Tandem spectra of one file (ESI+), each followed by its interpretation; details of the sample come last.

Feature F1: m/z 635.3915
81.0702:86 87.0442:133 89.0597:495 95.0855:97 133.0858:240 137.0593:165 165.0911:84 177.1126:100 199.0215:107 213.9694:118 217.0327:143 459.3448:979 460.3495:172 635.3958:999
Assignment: Fragments with one fitting formula: 95.0855 C7H11+, 89.0597 C4H9O2+, 87.0442 C4H7O2+, 81.0702 C6H9+. Eluted at 5.0 min.

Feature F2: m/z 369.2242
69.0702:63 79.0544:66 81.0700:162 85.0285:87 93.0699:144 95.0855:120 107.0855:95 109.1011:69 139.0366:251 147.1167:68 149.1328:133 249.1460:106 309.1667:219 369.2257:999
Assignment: Fragments with one fitting formula: 149.1328 C11H17+, 147.1167 C11H15+, 109.1011 C8H13+, 107.0855 C8H11+, 95.0855 C7H11+, 93.0699 C7H9+, 85.0285 C4H5O2+, 81.0700 C6H9+, 79.0544 C6H7+, 69.0702 C5H9+. Tentative formulas, best first: C18H34NaO6+ (96% of fragment height). Eluted at 5.0 min.

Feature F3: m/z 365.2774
81.0701:78[C6H9+] 93.0698:52[C7H9+] 95.0855:61[C7H11+] 107.0854:65[C8H11+] 109.1015:55[C8H13+] 126.0525:653[C4H9NNaO2+] 149.1325:59[C11H17+] 171.1380:194[C10H19O2+ (loss of C9H19N2NaO)] 240.2321:373[C15H30NO+ (loss of C4H8NNaO2)] 241.1796:76[C14H25O3+ (loss of C5H13N2Na)] 262.2138:510[C15H29NNaO+ (loss of C4H9NO2)] 307.2712:639[C17H36N2NaO+ (loss of C2H2O2)] 308.2747:44 365.2776:999[C19H38N2NaO3+ precursor]
Assignment: Likely Lauramidopropyl betaine, CCCCCCCCCCCC(=O)NCCC[N+](C)(C)CC(=O)[O-] or a close isomer (C19H38N2O3, [M+Na]+). Class: Carboxylic acids and derivatives. (p = 0.90). Eluted at 5.0 min.
Candidates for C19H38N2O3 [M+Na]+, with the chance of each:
Lauramidopropyl betaine, CCCCCCCCCCCC(=O)NCCC[N+](C)(C)CC(=O)[O-] (0.90)
none of these (0.10)

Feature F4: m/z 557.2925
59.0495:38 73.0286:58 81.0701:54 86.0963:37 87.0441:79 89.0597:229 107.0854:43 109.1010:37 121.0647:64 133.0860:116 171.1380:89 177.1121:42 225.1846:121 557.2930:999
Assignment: Fragments with one fitting formula: 171.1380 C10H19O2+, 121.0647 C8H9O+, 109.1010 C8H13+, 107.0854 C8H11+, 89.0597 C4H9O2+, 87.0441 C4H7O2+, 86.0963 C5H12N+, 81.0701 C6H9+, 73.0286 C3H5O2+, 59.0495 C3H7O+. Eluted at 5.0 min.

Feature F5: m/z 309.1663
57.0703:60[C4H9+] 81.0700:17 95.0853:17 109.1012:21 127.1115:20 139.0516:71 161.0646:30 167.1431:37 171.1380:999[C10H19O2+ (loss of C5H7NaO3)] 172.1413:213 224.0988:24 249.1458:98[C13H22NaO3+ (loss of C2H4O2)] 286.9320:26 309.1668:126[C15H26NaO5+ precursor]
Assignment: Best ion formula, uncertain: C15H26NaO5+. This ion alone may not settle the call. (p = 0.55). Eluted at 5.0 min.

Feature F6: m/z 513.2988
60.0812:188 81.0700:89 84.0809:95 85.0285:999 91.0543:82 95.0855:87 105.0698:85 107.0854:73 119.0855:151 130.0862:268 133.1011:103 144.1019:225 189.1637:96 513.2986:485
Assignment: Tentative formulas, best first: C26H45N2O6S+ (100% of fragment height). Under C26H45N2O6S+: fragments: 189.1637 C14H21+, 144.1019 C7H14NO2+, 130.0862 C6H12NO2+, 119.0855 C9H11+, 107.0854 C8H11+, 105.0698 C8H9+, 95.0855 C7H11+, 91.0543 C7H7+, 85.0285 C4H5O2+, 84.0809 C5H10N+, 81.0700 C6H9+, 60.0812 C3H10N+. Eluted at 5.1 min.

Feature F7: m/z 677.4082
73.0287:51[C3H5O2+] 87.0442:89[C4H7O2+] 89.0597:303[C4H9O2+] 93.0700:26[C7H9+] 95.0855:21[C7H11+] 131.0493:75[C9H7O+] 133.0859:130 141.0188:27[C6H5O4+] 171.1380:26[C10H19O2+] 177.1126:29[C8H17O4+] 447.3444:21[C26H48NaO4+] 463.2519:47 501.3562:90 677.4088:999[C32H62NaO13+ precursor]
Assignment: Best ion formula, uncertain: C32H62NaO13+. This ion alone may not settle the call. (p = 0.72). Eluted at 5.1 min.

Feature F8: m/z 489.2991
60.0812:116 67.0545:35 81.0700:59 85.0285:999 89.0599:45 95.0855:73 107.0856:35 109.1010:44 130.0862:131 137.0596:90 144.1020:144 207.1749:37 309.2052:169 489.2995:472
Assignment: Fragments with one fitting formula: 144.1020 C7H14NO2+, 130.0862 C6H12NO2+, 95.0855 C7H11+, 85.0285 C4H5O2+, 81.0700 C6H9+, 60.0812 C3H10N+. Tentative formulas, best first: C24H45N2O6S+ (97% of fragment height). Eluted at 5.1 min.

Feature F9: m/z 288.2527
56.0499:35[C3H6N+] 57.0703:60[C4H9+] 71.0858:30[C5H11+] 74.0603:147[C3H8NO+] 87.0441:44[C4H7O2+] 88.0757:412[C4H10NO+] 90.9766:47 102.0549:36[C4H8NO2+ (loss of C12H26O)] 120.0655:69[C4H10NO3+ (loss of C12H24)] 228.2323:27[C14H30NO+ (loss of C2H4O2)] 242.2477:341[C15H32NO+ (loss of CH2O2)] 243.2508:29 270.2424:48[C16H32NO2+ (loss of H2O)] 288.2528:999[C16H34NO3+ precursor]
Assignment: Ion C16H34NO3+, likely [M+H]+ of C16H33NO3; structure open. Class: Carboxylic acids and derivatives. (p = 0.96). Eluted at 5.1 min.
Candidates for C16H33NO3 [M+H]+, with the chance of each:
2-[dodecyl(2-hydroxyethyl)amino]acetic acid, CCCCCCCCCCCCN(CCO)CC(=O)O (0.25)
none of these (0.75)

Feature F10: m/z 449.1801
89.0597:27 171.1381:65[C10H19O2+] 207.0547:33 224.1168:27 233.0697:95 251.0802:47 269.2082:144[C14H30NaO3+ (loss of C4H4O6S)] 277.0954:320 323.2191:32 351.2143:999[C18H32NaO5+ (loss of H2O4S)] 352.2172:73 369.2253:24 403.1458:85 403.1999:31
Assignment: Ion C18H34NaO9S+, likely [M+Na]+ of C18H34O9S; structure open. This ion alone may not settle the call. (p = 0.84). Eluted at 5.1 min.

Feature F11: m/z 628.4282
57.0703:41[C4H9+] 81.0700:41[C6H9+] 85.0649:54[C5H9O+] 87.0441:27 89.0597:220[C4H9O2+] 95.0855:61[C7H11+] 109.1012:22 129.0909:160[C7H13O2+] 133.0859:121 151.1477:18 161.1321:17 177.1122:33 241.1797:999[C14H25O3+] 242.1830:53
Assignment: Ion C30H62NO12+, likely [M+NH4]+ of C30H58O12; structure open. (p = 0.84). Eluted at 5.1 min.

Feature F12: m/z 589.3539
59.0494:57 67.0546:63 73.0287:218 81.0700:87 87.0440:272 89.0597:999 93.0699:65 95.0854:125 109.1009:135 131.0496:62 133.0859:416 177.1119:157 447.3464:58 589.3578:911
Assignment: Fragments with one fitting formula: 109.1009 C8H13+, 95.0854 C7H11+, 93.0699 C7H9+, 89.0597 C4H9O2+, 87.0440 C4H7O2+, 81.0700 C6H9+, 73.0287 C3H5O2+, 67.0546 C5H7+, 59.0494 C3H7O+. Eluted at 5.1 min.

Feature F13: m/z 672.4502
57.0703:28 73.0286:16 81.0699:31 85.0648:55[C5H9O+] 87.0440:29 89.0597:254[C4H9O2+] 95.0855:65[C7H11+] 129.0910:144[C7H13O2+] 133.0859:123 151.1479:16 165.0910:47[C10H13O2+] 177.1117:38 241.1797:999[C14H25O3+] 242.1829:55
Assignment: Ion C32H66NO13+, likely [M+NH4]+ of C32H62O13; structure open. (p = 0.85). Eluted at 5.1 min.

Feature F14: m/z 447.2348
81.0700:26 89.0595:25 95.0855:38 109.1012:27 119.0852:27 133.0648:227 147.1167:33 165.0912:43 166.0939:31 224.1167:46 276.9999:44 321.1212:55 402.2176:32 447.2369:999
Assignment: Fragments with one fitting formula: 147.1167 C11H15+, 119.0852 C9H11+, 109.1012 C8H13+, 95.0855 C7H11+, 89.0595 C4H9O2+, 81.0700 C6H9+. Eluted at 5.1 min.

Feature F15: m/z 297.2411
67.0545:515[C5H7+] 81.0700:721[C6H9+] 85.1012:661[C6H13+] 93.0699:318[C7H9+] 95.0855:777[C7H11+] 107.0855:312[C8H11+ (loss of C10H22O3)] 109.1012:457[C8H13+ (loss of C10H20O3)] 113.0960:745[C7H13O+ (loss of C11H20O2)] 133.0649:406[C9H9O+ (loss of C9H24O2)] 133.1012:367 135.1167:367[C10H15+ (loss of C8H18O3)] 232.9281:999 250.9383:497 279.2312:848[C18H31O2+ (loss of H2O)]
Assignment: The ion is C18H33O3+. (p = 1.00). Eluted at 5.1 min.

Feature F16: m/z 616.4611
57.0339:74[C3H5O+] 59.0496:999[C3H7O+] 60.0529:11 87.0442:11 89.0597:28 99.0803:18 101.0961:15 115.0754:44[C6H11O2+] 117.0910:364[C6H13O2+] 118.0939:11 133.0856:11 175.1328:119[C9H19O3+] 233.1745:41[C12H25O4+] 447.3470:34
Assignment: Likely PPG (10), CC(O)COC(C)COC(C)COC(C)COC(C)COC(C)COC(C)COC(C)COC(C)COC(C)CO (C30H62O11, [M+NH4]+). Class: Organooxygen compounds. (p = 0.81). Eluted at 5.2 min.
Candidates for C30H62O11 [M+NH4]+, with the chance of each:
PPG (10), CC(O)COC(C)COC(C)COC(C)COC(C)COC(C)COC(C)COC(C)COC(C)COC(C)CO (0.81)
CC(O)COC(C)COC(C)COC(C)COC(C)COCC(C)OCC(C)OCC(C)OCC(C)OCC(C)O (0.06)
none of these (0.13)

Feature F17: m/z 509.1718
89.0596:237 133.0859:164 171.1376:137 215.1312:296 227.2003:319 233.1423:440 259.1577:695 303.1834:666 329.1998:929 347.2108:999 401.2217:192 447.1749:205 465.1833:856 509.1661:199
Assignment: Precursor loses CO2 to 465.1833. Fragments with one fitting formula: 89.0596 C4H9O2+. Eluted at 5.2 min.

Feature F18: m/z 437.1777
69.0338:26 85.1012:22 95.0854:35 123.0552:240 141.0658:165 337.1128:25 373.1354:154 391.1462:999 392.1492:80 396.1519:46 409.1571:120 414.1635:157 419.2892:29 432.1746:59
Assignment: Fragments with one fitting formula: 141.0658 C6H9N2O2+, 123.0552 C6H7N2O+. Eluted at 5.2 min.

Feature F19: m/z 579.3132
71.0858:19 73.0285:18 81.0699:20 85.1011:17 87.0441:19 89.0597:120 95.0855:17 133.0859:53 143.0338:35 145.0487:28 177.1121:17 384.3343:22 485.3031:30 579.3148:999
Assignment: Fragments with one fitting formula: 95.0855 C7H11+, 89.0597 C4H9O2+, 87.0441 C4H7O2+, 85.1011 C6H13+, 81.0699 C6H9+, 73.0285 C3H5O2+, 71.0858 C5H11+. Eluted at 5.2 min.

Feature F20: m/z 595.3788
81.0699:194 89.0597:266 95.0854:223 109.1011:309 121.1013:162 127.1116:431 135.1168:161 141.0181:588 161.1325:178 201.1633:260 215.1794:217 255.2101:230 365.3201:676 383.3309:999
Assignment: Fragments with one fitting formula: 161.1325 C12H17+, 135.1168 C10H15+, 127.1116 C8H15O+, 121.1013 C9H13+, 109.1011 C8H13+, 95.0854 C7H11+, 89.0597 C4H9O2+, 81.0699 C6H9+. Eluted at 5.2 min.

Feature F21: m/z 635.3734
87.0440:92[C4H7O2+] 89.0596:239[C4H9O2+] 91.0542:34 95.0853:29 133.0855:150 171.1378:154[C10H19O2+] 172.1413:78 177.1117:58[C8H17O4+] 179.1430:70[C12H19O+] 199.0210:132[C6H8NaO6+] 268.0897:88 459.3440:999[C27H48NaO4+ (loss of C6H8O6)] 460.3463:140 635.3817:382[C33H56NaO10+ precursor]
Assignment: Ion C33H56NaO10+, likely [M+Na]+ of C33H56O10; structure open. (p = 0.84). Eluted at 5.2 min.

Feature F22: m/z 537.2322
57.0703:102[C4H9+] 67.0546:30 73.0288:37 81.0698:60[C6H9+] 87.0441:37 89.0596:123[C4H9O2+] 93.0698:30 95.0856:41[C7H11+] 109.1012:55[C8H13+] 133.0861:48 133.1012:26 171.1378:999[C10H19O2+] 357.2596:53 439.2668:103
Assignment: Best ion formula, uncertain: C27H37O11+. (p = 0.55). Eluted at 5.2 min.

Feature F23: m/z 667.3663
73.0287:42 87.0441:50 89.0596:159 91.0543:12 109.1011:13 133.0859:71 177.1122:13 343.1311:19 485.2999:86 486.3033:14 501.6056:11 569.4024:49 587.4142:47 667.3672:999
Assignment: Fragments with one fitting formula: 109.1011 C8H13+, 91.0543 C7H7+, 89.0596 C4H9O2+, 87.0441 C4H7O2+, 73.0287 C3H5O2+. Eluted at 5.2 min.

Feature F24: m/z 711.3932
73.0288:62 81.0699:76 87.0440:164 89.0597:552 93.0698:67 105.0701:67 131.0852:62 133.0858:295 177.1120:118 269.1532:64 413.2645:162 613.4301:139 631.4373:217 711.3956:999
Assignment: Precursor loses SO3 to 631.4373. Fragments with one fitting formula: 131.0852 C10H11+, 105.0701 C8H9+, 93.0698 C7H9+, 89.0597 C4H9O2+, 87.0440 C4H7O2+, 81.0699 C6H9+, 73.0288 C3H5O2+. Eluted at 5.3 min.

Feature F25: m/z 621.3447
57.0703:49[C4H9+] 71.0858:47[C5H11+] 85.1011:43[C6H13+] 89.0597:174[C4H9O2+] 133.0859:61 143.0338:99[C6H7O4+] 145.0493:74[C6H9O4+] 225.0063:67 275.1099:53[C10H20NaO7+] 319.1357:23[C12H24NaO8+] 363.1636:28 451.2137:31[C18H36NaO11+ (loss of C10H18O2)] 563.3379:55[C26H52NaO11+ (loss of C2H2O2)] 621.3453:999[C28H54NaO13+ precursor]
Assignment: Best ion formula, uncertain: C28H54NaO13+. (p = 0.67). Eluted at 5.3 min.
Candidates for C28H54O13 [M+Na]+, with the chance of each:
CCCCCCCC(=O)OCCOCCOCCOCCOCCOCCOCCOCCOCCOCC(=O)O (0.38)
CCCCC(CC)C(=O)OCCOCCOCCOCCOCCOCCOCCOCCOCCOCC(=O)O (0.09)
none of these (0.53)

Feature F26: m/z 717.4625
57.0703:49[C4H9+] 87.0441:40 89.0233:15 89.0597:228[C4H9O2+] 133.0858:125 157.1221:18 171.1379:999[C10H19O2+] 172.1412:51 177.1122:27 215.1638:17 241.1797:67[C14H25O3+] 299.1379:27 373.1364:23 391.1462:31
Assignment: Ion C34H69O15+, likely [M+H]+ of C34H68O15; structure open. Class: Fatty Acyls. (p = 0.83). Eluted at 5.3 min.
Candidates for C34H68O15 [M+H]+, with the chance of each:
CCCCCCCC(=O)OCCOCCOCCOCCOCCOCCOCCOCCOCCOCCOCCOCCOCCO (0.41)
CCCCC(CC)C(=O)OCCOCCOCCOCCOCCOCCOCCOCCOCCOCCOCCOCCOCCO (0.24)
none of these (0.35)

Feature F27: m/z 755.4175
67.0546:174[C5H7+] 79.0544:168[C6H7+] 81.0699:175[C6H9+] 87.0441:206[C4H7O2+] 89.0596:613[C4H9O2+] 93.0698:207[C7H9+] 105.0699:201[C8H9+] 131.0856:186[C10H11+] 133.0859:330 145.1009:184[C11H13+] 355.2632:349[C24H35O2+] 373.2736:165[C24H37O3+] 457.3286:999[C24H50KO5+] 675.4635:231
Assignment: Ion C34H68KO15+, likely [M+K]+ of C34H68O15; structure open. This ion alone may not settle the call. (p = 0.73). Eluted at 5.3 min.

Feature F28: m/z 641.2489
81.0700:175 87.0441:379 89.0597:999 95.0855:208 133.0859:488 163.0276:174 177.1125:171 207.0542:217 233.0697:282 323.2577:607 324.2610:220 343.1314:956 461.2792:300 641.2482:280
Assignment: Fragments with one fitting formula: 95.0855 C7H11+, 89.0597 C4H9O2+, 87.0441 C4H7O2+, 81.0700 C6H9+. Eluted at 5.3 min.

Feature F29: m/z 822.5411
57.0703:42[C4H9+ (piece *CCCC)] 87.0440:33 89.0597:228[C4H9O2+ (piece *CCOCCO)] 109.1012:10 117.0910:10 127.1115:10 133.0858:123 171.1378:999[C10H19O2+ (piece *CCOC(=O)CCCCCCC)] 172.1412:45 177.1120:28 215.1643:18
Assignment: Likely CCCCCCCC(=O)OCCOCCOCCOCCOCCOCCOCCOCCOCCOCCOCCOCCOCCOCCOCCO (C38H76O17, [M+NH4]+). Class: Fatty Acyls. (p = 0.73). Eluted at 5.3 min.
Candidates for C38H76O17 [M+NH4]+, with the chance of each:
CCCCCCCC(=O)OCCOCCOCCOCCOCCOCCOCCOCCOCCOCCOCCOCCOCCOCCOCCO (0.73)
CCCCC(CC)C(=O)OCCOCCOCCOCCOCCOCCOCCOCCOCCOCCOCCOCCOCCOCCOCCO (0.04)
none of these (0.23)

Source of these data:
Organism or sample type: Homo sapiens
Acquired on: Q Exactive
Study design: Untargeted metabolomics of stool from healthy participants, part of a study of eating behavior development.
Material: stool
Clinical group: healthy
Extract: ethanol-water (9:1)
Method: C18 RP-UHPLC, Q Exactive, positive mode
Project: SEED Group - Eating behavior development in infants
